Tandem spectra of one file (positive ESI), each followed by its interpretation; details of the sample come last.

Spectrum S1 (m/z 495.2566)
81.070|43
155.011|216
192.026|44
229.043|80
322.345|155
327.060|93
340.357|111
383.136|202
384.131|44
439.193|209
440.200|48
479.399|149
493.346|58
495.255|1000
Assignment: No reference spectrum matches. No formula scored well. Neutral losses: C4H8 to 439.193. Small ions: 81.070 C6H9+. RT = 426 s

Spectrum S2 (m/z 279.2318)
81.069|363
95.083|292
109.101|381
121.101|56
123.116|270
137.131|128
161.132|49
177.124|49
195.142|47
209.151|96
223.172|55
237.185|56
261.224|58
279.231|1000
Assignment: Likely the lipid FA 18:3 (C18H30O2, [M+H]+). RT = 412 s.
Annotated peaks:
- m/z 279.231 C18H31O2+ (precursor)
- m/z 237.185 C15H25O2+ (C3H6 lost)
- m/z 161.132 C12H17+
- m/z 137.131 C10H17+
- m/z 123.116 C9H15+
- m/z 121.101 C9H13+
- m/z 109.101 C8H13+
- m/z 81.069 C6H9+

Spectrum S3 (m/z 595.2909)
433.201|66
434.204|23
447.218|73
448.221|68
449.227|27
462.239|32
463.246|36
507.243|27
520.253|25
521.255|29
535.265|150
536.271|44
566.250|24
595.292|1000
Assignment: Best ion formula, uncertain: C35H39N4O5+. RT = 419 s.
Annotated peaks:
- m/z 595.292 C35H39N4O5+ (precursor)
- m/z 566.250 C33H34N4O5+•
- m/z 535.265 C33H35N4O3+ (C2H4O2 lost)
- m/z 521.255 C32H33N4O3+ (C3H6O2 lost)
- m/z 463.246 C30H31N4O+
- m/z 462.239 C32H32NO2+
- m/z 448.221 C26H30N3O4+

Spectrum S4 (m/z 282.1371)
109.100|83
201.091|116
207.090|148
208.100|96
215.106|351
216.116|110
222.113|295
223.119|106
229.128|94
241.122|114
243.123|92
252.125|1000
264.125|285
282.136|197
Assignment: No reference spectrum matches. No formula scored well. Neutral losses: H2O to 264.125, CH2O to 252.125. Small ions: 109.100 C8H13+. RT = 422 s

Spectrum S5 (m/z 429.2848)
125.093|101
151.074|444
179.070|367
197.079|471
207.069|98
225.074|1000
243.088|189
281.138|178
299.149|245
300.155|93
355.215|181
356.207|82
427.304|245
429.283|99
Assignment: Likely formula C23H40O7 ([M+H]+, ion C23H41O7+). RT = 421 s.
Annotated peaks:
- m/z 429.283 C23H41O7+ (precursor)
- m/z 299.149 C15H23O6+
- m/z 225.074 C11H13O5+
- m/z 197.079 C10H13O4+
- m/z 179.070 C10H11O3+
- m/z 151.074 C9H11O2+

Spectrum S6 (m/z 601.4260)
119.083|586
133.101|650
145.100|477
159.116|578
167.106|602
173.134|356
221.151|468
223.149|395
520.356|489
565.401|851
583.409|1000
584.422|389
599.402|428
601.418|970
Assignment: Best ion formula, uncertain: C40H57O4+. RT = 422 s

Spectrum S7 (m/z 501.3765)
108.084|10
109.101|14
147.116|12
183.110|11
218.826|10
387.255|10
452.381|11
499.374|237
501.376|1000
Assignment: Best ion formula, uncertain: C26H54NaO7+. This ion alone may not settle the call. RT = 422 s

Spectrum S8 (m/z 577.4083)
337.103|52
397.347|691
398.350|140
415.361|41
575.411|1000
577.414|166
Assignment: Best ion formula, uncertain: C34H57O7+. This scan alone may not settle the call. Some main peaks are unassigned, so the spectrum may be mixed. RT = 415 s

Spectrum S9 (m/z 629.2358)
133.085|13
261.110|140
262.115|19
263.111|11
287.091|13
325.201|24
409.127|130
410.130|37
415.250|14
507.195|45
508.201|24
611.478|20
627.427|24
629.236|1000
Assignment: Best ion formula, uncertain: C34H38NaO10+. RT = 414 s.
Annotated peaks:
- m/z 629.236 C34H38NaO10+ (precursor)
- m/z 508.201 C27H33NaO8+•
- m/z 507.195 C27H32NaO8+
- m/z 409.127 C23H21O7+
- m/z 325.201 C18H29O5+
- m/z 287.091 C16H15O5+
- m/z 263.111 C11H19O7+

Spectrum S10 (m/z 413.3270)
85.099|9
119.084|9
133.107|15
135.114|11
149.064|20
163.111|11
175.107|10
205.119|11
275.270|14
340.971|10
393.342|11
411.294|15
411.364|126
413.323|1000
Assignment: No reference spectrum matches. No formula scored well. Small ions: 163.111 C11H15O+, 119.084 C9H11+. RT = 425 s

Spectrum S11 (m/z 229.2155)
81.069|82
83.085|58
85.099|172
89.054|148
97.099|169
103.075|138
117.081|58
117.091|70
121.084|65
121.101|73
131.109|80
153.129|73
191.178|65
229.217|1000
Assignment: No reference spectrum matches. No formula scored well. Small ions: 117.091 C6H13O2+, 83.085 C6H11+. RT = 414 s

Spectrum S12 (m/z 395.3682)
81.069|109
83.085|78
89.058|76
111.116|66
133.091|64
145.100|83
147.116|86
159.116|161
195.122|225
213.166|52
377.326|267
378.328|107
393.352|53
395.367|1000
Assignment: Best ion formula, uncertain: C29H47+. This scan alone may not settle the call. RT = 416 s

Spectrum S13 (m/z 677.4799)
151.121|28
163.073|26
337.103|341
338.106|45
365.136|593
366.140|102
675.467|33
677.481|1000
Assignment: Best ion formula, uncertain: C34H70NaO11+. This ion alone may not settle the call. RT = 417 s

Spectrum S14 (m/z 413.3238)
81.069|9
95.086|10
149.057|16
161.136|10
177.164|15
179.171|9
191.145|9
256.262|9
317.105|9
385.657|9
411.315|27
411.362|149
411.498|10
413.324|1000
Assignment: Best ion formula, uncertain: C22H46NaO5+. This ion alone may not settle the call. RT = 423 s

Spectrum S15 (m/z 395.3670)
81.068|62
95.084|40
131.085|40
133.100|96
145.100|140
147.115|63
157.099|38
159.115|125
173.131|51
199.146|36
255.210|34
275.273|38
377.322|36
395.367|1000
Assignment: Best ion formula, uncertain: C29H47+. RT = 418 s.
Ranked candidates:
- Ikshusterol, CCC(CCC(C)C1CCC2C3C(O)C=C4CC(O)CCC4(C)C3CCC12C)C(C)C as [M+H-2H2O]+ 19%
- Stigmast-4-ene-3,6-diol, CCC(CCC(C)C1CCC2C3CC(O)C4=CC(O)CCC4(C)C3CCC12C)C(C)C as [M+H-2H2O]+ 4%
- CCC(CCC(C)C1CCC2C3C=CC4=CC=CCC4(C)C3CCC12C)C(C)C as [M+H]+ 4%
- none of these 73%
Annotated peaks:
- m/z 395.367 C29H47+ (precursor)
- m/z 275.273 C20H35+
- m/z 255.210 C19H27+
- m/z 199.146 C15H19+
- m/z 173.131 C13H17+
- m/z 159.115 C12H15+
- m/z 147.115 C11H15+
- m/z 145.100 C11H13+
- m/z 133.100 C10H13+
- m/z 131.085 C10H11+

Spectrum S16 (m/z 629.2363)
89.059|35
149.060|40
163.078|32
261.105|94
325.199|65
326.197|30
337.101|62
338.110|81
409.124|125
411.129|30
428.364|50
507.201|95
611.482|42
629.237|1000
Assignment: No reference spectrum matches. No formula scored well. Small ions: 89.059 C4H9O2+. Often a marker: 89.059 (polyethylene glycol unit); isomers are possible. RT = 410 s

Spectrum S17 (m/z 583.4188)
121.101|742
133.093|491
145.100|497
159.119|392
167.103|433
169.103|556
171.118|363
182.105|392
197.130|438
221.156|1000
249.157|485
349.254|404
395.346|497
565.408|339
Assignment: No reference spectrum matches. No formula scored well. Small ions: 145.100 C11H13+, 121.101 C9H13+. RT = 425 s

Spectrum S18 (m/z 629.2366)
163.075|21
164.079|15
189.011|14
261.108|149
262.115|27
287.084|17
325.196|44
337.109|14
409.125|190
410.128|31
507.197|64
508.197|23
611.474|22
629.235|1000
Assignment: Best ion formula, uncertain: C34H38NaO10+. RT = 413 s.
Annotated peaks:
- m/z 629.235 C34H38NaO10+ (precursor)
- m/z 262.115 C13H19NaO4+•
- m/z 261.108 C13H18NaO4+
- m/z 163.075 C10H11O2+

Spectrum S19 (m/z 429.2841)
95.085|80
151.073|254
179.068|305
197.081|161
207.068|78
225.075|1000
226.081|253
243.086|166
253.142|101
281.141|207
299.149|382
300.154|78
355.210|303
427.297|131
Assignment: Likely formula C23H40O7 ([M+H]+, ion C23H41O7+). This scan alone may not settle the call. RT = 419 s.
Annotated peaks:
- m/z 355.210 C19H31O6+ (C4H10O lost)
- m/z 299.149 C15H23O6+
- m/z 253.142 C14H21O4+
- m/z 243.086 C11H15O6+
- m/z 225.075 C11H13O5+
- m/z 95.085 C7H11+

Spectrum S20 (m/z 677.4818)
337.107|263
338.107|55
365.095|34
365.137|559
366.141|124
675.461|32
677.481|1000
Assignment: Best ion formula, uncertain: C34H70NaO11+. This ion alone may not settle the call. RT = 418 s

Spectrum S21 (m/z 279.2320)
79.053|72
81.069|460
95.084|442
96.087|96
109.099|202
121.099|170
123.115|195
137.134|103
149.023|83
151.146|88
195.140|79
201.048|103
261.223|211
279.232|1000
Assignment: Composition C18H31O2+; not identified further. RT = 413 s

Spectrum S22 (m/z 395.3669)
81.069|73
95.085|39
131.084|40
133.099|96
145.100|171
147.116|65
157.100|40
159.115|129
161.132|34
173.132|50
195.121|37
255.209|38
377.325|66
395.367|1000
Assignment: Best ion formula, uncertain: C29H47+. RT = 417 s.
Ranked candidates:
- Ikshusterol, CCC(CCC(C)C1CCC2C3C(O)C=C4CC(O)CCC4(C)C3CCC12C)C(C)C as [M+H-2H2O]+ 19%
- Stigmast-4-ene-3,6-diol, CCC(CCC(C)C1CCC2C3CC(O)C4=CC(O)CCC4(C)C3CCC12C)C(C)C as [M+H-2H2O]+ 4%
- CCC(CCC(C)C1CCC2C3C=CC4=CC=CCC4(C)C3CCC12C)C(C)C as [M+H]+ 4%
- none of these 73%
Annotated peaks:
- m/z 395.367 C29H47+ (precursor)
- m/z 255.209 C19H27+
- m/z 173.132 C13H17+
- m/z 161.132 C12H17+
- m/z 159.115 C12H15+
- m/z 157.100 C12H13+
- m/z 147.116 C11H15+
- m/z 145.100 C11H13+
- m/z 131.084 C10H11+
- m/z 95.085 C7H11+
- m/z 81.069 C6H9+

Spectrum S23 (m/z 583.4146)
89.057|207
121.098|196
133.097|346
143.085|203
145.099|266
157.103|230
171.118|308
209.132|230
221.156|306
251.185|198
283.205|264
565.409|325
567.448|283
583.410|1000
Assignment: Best ion formula, uncertain: C40H55O3+. RT = 422 s

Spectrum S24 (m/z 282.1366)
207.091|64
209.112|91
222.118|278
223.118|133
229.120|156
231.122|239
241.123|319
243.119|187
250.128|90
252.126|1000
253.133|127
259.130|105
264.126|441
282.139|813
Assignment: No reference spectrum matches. No formula scored well. Neutral losses: H2O to 264.126. RT = 423 s

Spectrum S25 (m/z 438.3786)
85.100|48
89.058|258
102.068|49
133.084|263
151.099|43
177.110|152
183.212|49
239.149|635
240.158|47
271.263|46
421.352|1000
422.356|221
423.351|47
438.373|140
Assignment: Likely formula C23H48O6 ([M+NH4]+, ion C23H52NO6+). Likely class: Organooxygen compounds. This scan alone may not settle the call. RT = 410 s.
Ranked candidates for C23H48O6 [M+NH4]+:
- 2-[2-[2-[2-(2-tridecoxyethoxy)ethoxy]ethoxy]ethoxy]ethanol, CCCCCCCCCCCCCOCCOCCOCCOCCOCCO 30%
- CCCCCCC(C)CCCCCOCCOCCOCCOCCOCCO (in silico) 3%
- none of these 67%
Annotated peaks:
- m/z 438.373 C23H52NO6+ (precursor)
- m/z 421.352 C23H49O6+ (NH3 lost)
- m/z 239.149 C10H23O6+
- m/z 85.100 C6H13+

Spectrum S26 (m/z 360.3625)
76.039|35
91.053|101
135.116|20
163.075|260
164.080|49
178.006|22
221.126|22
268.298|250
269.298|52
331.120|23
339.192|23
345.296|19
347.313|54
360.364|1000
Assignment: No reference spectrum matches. No formula scored well. Neutral losses: C3H9NO2 to 269.298. Small ions: 135.116 C10H15+, 91.053 C7H7+, 76.039 C2H6NO2+. Often a marker: 91.053 (benzyl or tropylium); isomers are possible. RT = 416 s

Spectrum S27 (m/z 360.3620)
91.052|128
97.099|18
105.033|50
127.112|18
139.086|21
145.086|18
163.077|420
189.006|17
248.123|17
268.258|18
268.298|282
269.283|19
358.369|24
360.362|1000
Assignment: Composition C25H46N+; not identified further. RT = 418 s

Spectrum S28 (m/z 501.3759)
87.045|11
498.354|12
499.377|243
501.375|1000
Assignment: Best ion formula, uncertain: C26H54NaO7+. This ion alone may not settle the call. RT = 421 s

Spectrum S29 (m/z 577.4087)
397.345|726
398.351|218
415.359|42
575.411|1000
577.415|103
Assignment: Best ion formula, uncertain: C34H57O7+. This scan alone may not settle the call. RT = 414 s

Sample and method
Source: Homo sapiens
MS platform: maXis
Study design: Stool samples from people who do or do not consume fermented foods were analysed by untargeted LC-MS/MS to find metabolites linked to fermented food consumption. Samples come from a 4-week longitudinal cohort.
Run details: material: feces
Title: Danone fermentation study
Keywords: fecal, fermentation, fermented foods
